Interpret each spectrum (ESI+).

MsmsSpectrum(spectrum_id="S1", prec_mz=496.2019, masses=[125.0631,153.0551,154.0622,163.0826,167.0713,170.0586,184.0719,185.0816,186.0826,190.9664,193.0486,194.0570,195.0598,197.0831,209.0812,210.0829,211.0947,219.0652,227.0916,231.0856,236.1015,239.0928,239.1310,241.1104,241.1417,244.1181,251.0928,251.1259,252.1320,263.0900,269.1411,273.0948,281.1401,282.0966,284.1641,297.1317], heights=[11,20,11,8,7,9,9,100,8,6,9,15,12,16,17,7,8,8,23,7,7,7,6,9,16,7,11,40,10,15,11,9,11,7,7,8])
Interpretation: Likely Kelampayoside A, COc1cc(OC2OC(COC3OCC(O)(CO)C3O)C(O)C(O)C2O)cc(OC)c1OC or a close isomer (C20H30O13, [M+NH4]+). It comes off at 2.3 min.
Structure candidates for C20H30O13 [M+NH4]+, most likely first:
0.18 Kelampayoside A, COc1cc(OC2OC(COC3OCC(O)(CO)C3O)C(O)C(O)C2O)cc(OC)c1OC
0.17 COc1cc(OC2OC(COC3OCC(O)C(O)C3O)C(O)C(O)C2O)cc(OC)c1OC
0.65 none of these
Peaks:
153.0551 C8H9O3+
154.0622 C8H10O3+•
167.0713 C9H11O3+
185.0816 C9H13O4+
190.9664 CH3O11+
193.0486 C10H9O4+
194.0570 C10H10O4+•
197.0831 C13H11NO+•
209.0812 C11H13O4+
219.0652 C12H11O4+
227.0916 C11H15O5+
231.0856 C10H15O6+
239.0928 C12H15O5+
244.1181 C11H18NO5+
251.0928 C13H15O5+
263.0900 C14H15O5+
269.1411 C17H19NO2+•
281.1401 C15H21O5+
284.1641 C18H22NO2+
297.1317 C15H21O6+ (C5H13NO7 lost)

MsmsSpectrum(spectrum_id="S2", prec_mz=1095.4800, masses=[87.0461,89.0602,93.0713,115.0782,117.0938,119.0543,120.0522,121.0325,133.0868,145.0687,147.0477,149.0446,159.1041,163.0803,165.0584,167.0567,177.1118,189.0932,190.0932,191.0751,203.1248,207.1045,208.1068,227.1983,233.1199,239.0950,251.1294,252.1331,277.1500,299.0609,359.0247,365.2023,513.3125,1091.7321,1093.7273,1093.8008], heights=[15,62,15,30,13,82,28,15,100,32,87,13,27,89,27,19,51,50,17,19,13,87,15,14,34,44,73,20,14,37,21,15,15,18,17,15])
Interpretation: Low-mass fragments fit 133.0868 C6H13O3+, 89.0602 C4H9O2+. Commonly read as 133.0868 (polyethylene glycol unit), 89.0602 (polyethylene glycol unit), though other structures fit. It comes off at 8.9 min.

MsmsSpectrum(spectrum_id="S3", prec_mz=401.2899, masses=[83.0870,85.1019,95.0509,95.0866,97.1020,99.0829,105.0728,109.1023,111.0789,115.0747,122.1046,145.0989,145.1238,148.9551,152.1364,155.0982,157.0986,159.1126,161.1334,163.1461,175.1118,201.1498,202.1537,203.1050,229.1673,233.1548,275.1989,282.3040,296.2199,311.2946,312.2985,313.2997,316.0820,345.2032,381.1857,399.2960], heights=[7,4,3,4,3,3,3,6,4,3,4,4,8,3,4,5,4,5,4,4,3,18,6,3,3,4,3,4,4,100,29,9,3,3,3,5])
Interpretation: Low-mass fragments fit 109.1023 C8H13+. Candidate ion formulas, none certain: C22H41O6+ (36% of fragment height). It comes off at 7.4 min.

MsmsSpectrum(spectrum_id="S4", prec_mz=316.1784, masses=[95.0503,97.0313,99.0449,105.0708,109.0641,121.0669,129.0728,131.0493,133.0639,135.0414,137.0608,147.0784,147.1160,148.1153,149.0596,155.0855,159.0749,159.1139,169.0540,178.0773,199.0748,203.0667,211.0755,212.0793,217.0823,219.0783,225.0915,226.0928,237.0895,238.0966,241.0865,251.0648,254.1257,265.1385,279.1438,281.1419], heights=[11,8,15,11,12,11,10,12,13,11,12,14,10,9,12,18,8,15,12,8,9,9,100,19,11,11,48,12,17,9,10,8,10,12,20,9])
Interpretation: Low-mass fragments fit 155.0855 C12H11+, 137.0608 C8H9O2+, 105.0708 C8H9+, 99.0449 C5H7O2+. It comes off at 2.7 min.

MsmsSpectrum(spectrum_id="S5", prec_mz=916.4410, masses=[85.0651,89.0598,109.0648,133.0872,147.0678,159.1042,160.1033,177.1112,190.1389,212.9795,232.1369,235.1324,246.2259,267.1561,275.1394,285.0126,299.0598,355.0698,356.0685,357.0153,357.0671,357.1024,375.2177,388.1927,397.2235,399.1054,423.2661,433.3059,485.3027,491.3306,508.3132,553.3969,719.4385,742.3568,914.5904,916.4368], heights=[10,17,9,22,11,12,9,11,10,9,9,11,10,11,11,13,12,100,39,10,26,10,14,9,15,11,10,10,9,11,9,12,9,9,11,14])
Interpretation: Low-mass fragments fit 89.0598 C4H9O2+, 85.0651 C5H9O+. Commonly read as 89.0598 (polyethylene glycol unit), though other structures fit. It comes off at 7.4 min.

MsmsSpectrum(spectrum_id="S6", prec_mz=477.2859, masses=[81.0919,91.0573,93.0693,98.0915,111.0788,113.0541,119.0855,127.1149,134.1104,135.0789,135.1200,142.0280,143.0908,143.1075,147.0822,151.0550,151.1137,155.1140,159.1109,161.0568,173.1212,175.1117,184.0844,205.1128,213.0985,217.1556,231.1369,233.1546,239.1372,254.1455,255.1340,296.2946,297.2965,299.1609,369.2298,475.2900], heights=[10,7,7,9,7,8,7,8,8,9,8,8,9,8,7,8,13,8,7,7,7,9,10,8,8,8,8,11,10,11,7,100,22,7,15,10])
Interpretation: Low-mass fragments fit 143.1075 C8H15O2+, 119.0855 C9H11+, 93.0693 C7H9+. It comes off at 5.7 min.

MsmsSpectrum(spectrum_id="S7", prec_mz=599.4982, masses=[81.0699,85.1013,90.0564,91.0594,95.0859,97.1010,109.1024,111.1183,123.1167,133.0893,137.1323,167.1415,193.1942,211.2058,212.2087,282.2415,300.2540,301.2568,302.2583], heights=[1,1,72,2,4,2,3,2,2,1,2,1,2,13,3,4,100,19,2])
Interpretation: Best ion formula, uncertain: C34H67N2O6+. This ion alone may not settle the call. It comes off at 6.4 min.
Peaks:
95.0859 C7H11+
211.2058 C14H27O+
300.2540 C17H34NO3+

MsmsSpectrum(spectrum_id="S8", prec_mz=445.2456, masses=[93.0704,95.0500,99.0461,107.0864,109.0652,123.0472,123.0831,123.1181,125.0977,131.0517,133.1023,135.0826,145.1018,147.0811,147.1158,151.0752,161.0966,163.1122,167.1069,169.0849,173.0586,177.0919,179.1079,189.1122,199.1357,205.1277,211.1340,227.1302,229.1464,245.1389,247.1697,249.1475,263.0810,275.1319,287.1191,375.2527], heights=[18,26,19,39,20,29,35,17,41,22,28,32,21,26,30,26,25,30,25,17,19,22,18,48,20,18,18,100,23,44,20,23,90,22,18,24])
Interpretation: Low-mass fragments fit 163.1122 C11H15O+, 145.1018 C11H13+, 109.0652 C7H9O+, 107.0864 C8H11+, 95.0500 C6H7O+, 93.0704 C7H9+. It comes off at 4.0 min.

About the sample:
Sample origin: Homo sapiens
MS platform: maXis
Side: Right
Time: lab visit
Material: face skin swab
Extract: methanol 100%
Method: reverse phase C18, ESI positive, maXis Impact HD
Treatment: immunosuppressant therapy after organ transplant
Clinical group: transplant recipients, chronic illness
Project: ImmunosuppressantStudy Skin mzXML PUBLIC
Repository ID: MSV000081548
